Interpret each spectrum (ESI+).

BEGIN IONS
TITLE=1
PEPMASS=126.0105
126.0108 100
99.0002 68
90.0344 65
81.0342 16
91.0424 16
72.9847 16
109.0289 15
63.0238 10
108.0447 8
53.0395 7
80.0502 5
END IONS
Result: Ion C6H5ClN+, likely [M+H]+ of C6H4ClN; structure open. Confidence 0.83. Collision energy 27.5.
Fragment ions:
- 126.0108 C6H5ClN+ precursor
- 99.0002 C5H4Cl+ (loss of HCN)
- 91.0424 C6H5N+•
- 90.0344 C6H4N+ (loss of HCl)
- 72.9847 C3H2Cl+ (loss of C3H3N)
- 63.0238 C5H3+ (loss of CH2ClN)
- 53.0395 C4H5+ (loss of C2ClN)

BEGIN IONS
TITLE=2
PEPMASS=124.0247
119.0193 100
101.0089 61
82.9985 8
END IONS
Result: Likely magnesium adduct ion: MgC4H6NO2+. Confidence 0.91. Collision energy 27.5.

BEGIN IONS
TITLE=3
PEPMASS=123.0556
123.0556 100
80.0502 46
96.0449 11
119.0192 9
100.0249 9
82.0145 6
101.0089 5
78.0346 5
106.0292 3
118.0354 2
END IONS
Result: [M+H]+ of C6H6N2O, probably Nicotinamide, NC(=O)c1cccnc1. Class: Pyridines and derivatives. Confidence 0.87. Collision energy 27.5.
Structure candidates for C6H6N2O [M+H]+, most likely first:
- Nicotinamide, NC(=O)c1cccnc1: 87%
- 4H-pyridine-4-carboxamide, NC(=O)C1C=C=NC=C1: 5%
- none of these: 8%
Fragment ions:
- 123.0556 C6H7N2O+ precursor
- 106.0292 C6H4NO+ (loss of NH3)
- 96.0449 C5H6NO+ (loss of HCN)
- 80.0502 C5H6N+ (loss of HNCO)
- 78.0346 C5H4N+ (loss of CH3NO)

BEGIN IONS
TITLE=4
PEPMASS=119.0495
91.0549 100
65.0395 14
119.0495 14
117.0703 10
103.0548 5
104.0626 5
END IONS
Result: The ion is C8H7O+. Confidence 1.00. Collision energy 27.5.
Structure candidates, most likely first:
- Phenylacetic acid, O=C(O)Cc1ccccc1 as [M+H-H2O]+: 30%
- 4-ethenylidenecyclohexa-2,5-dien-1-one, C=C=C1C=CC(=O)C=C1 as [M+H]+: 4%
- none of these: 66%
Fragment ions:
- 119.0495 C8H7O+ precursor
- 91.0549 C7H7+ (loss of CO)
- 65.0395 C5H5+ (loss of C3H2O)

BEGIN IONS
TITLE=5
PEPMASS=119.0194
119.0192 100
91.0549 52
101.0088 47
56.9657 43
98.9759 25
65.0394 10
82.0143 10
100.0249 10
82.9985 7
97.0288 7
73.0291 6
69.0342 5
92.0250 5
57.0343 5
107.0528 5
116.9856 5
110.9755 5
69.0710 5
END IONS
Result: Likely magnesium adduct ion: MgC2H7O4+. Confidence 0.71. Collision energy 27.5.

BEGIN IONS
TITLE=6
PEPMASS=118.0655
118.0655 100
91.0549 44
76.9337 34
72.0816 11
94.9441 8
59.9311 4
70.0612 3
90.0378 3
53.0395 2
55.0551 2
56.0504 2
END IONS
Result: The ion is C8H8N+. Collision energy 27.5.

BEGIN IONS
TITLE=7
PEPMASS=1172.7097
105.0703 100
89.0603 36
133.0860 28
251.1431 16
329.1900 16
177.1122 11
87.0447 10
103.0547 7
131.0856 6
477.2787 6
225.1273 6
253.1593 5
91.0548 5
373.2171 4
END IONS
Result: Low-mass fragments fit 133.0860 C6H13O3+, 131.0856 C10H11+, 105.0703 C8H9+, 103.0547 C8H7+, 89.0603 C4H9O2+, 87.0447 C4H7O2+. No formula scored well. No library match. Collision energy 27.5.

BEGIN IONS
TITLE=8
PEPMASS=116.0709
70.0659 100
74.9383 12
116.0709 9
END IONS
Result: [M+H]+ of C5H9NO2, probably Proline, O=C(O)C1CCCN1. Class: Carboxylic acids and derivatives. Confidence 0.90. Collision energy 27.5.
Structure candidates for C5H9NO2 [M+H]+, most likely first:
- Proline, O=C(O)C1CCCN1: 90%
- none of these: 10%
Fragment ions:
- 116.0709 C5H10NO2+ precursor
- 70.0659 C4H8N+ pyrrolinium (proline/pyrrolidine immonium)

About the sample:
Species named by the depositors: Adiantum capillus-veneris
Instrument: Q Exactive
Data set: Reference metabolome of Adiantum capillus-veneris, several tissues, redundant spectra removed
